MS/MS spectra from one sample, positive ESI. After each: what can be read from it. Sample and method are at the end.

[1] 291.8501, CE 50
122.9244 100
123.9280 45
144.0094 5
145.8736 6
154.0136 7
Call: Likely inorganic or metal-containing ion. Retention time: 465 s.

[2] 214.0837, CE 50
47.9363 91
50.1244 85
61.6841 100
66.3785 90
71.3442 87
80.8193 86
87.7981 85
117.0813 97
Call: Composition C8H17KNO3+; not identified further. Another ion of the same compound would help confirm this. Some main peaks are unassigned, so the spectrum may be mixed. Retention time: 468 s.

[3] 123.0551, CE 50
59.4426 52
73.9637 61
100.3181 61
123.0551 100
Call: Composition C6H7N2O+; not identified further. A better scan would help confirm this. The spectrum may be mixed. Retention time: 466 s.

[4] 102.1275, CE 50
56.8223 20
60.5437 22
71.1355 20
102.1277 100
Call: Composition C6H16N+; not identified further. A better scan would help confirm this. Retention time: 465 s.

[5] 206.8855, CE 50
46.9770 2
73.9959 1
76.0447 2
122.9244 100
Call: Likely inorganic or metal-containing ion. Retention time: 465 s.

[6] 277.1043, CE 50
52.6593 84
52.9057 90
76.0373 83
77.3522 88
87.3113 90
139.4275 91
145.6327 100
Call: Tentative composition C10H22KO6+. Another ion of the same compound would help confirm this. Some main peaks are unassigned, so the spectrum may be mixed. Retention time: 465 s.

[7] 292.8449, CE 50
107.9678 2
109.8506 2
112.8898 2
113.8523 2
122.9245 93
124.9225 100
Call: Likely inorganic or metal-containing ion. A better scan would help confirm this. Retention time: 466 s.

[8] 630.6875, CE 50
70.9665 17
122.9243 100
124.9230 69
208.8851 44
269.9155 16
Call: Likely inorganic or metal-containing ion. Retention time: 466 s.

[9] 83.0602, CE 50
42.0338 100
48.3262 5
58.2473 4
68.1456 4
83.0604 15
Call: Composition C4H7N2+; not identified further. A better scan would help confirm this. Retention time: 468 s.
Peak assignments: m/z 83.0604 C4H7N2+ (precursor); m/z 42.0338 C2H4N+ loss of C2H3N

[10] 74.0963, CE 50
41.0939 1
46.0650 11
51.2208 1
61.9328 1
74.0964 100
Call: Composition C4H12N+; not identified further. Likely class: Organonitrogen compounds. A better scan would help confirm this. Retention time: 465 s.
Peak assignments: m/z 74.0964 C4H12N+ (precursor); m/z 46.0650 C2H8N+ loss of C2H4

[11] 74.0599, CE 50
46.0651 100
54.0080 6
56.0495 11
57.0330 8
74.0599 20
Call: Likely formula C3H7NO ([M+H]+, ion C3H8NO+). Likely class: Carboxylic acids and derivatives. The spectrum may be mixed. Retention time: 468 s.
Ranked candidates for C3H7NO [M+H]+: Dimethylformamide, CN(C)C=O, p=48%; N-Methylacetamide, CNC(C)=O, p=3%; other, p=49%
Peak assignments: m/z 74.0599 C3H8NO+ (precursor); m/z 57.0330 C3H5O+ loss of NH3; m/z 56.0495 C3H6N+ loss of H2O; m/z 46.0651 C2H8N+ loss of CO

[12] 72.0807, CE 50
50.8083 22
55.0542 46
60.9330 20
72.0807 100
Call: Composition C4H10N+; not identified further. A better scan would help confirm this. Retention time: 467 s.
Peak assignments: m/z 72.0807 C4H10N+ (precursor); m/z 55.0542 C4H7+ loss of NH3

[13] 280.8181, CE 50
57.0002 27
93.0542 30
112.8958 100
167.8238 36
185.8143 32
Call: Likely inorganic or metal-containing ion. Retention time: 468 s.

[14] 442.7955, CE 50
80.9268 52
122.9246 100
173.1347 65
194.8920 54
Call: Likely inorganic or metal-containing ion. Retention time: 468 s.

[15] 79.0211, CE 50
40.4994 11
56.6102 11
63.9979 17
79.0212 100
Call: Composition C2H7OS+; not identified further. A better scan would help confirm this. Retention time: 467 s.

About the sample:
Source: Homo sapiens (uninfected)
Acquired on: Thermo Orbitrap Exploris 240
This injection: treatment: vehicle (DMSO); time: 8 h; material: red blood cells; health: uninfected; chromatography: HILIC; Atlantis Premier BEH Z-HILIC (100 x 2.1mm, 1.7um)
Study: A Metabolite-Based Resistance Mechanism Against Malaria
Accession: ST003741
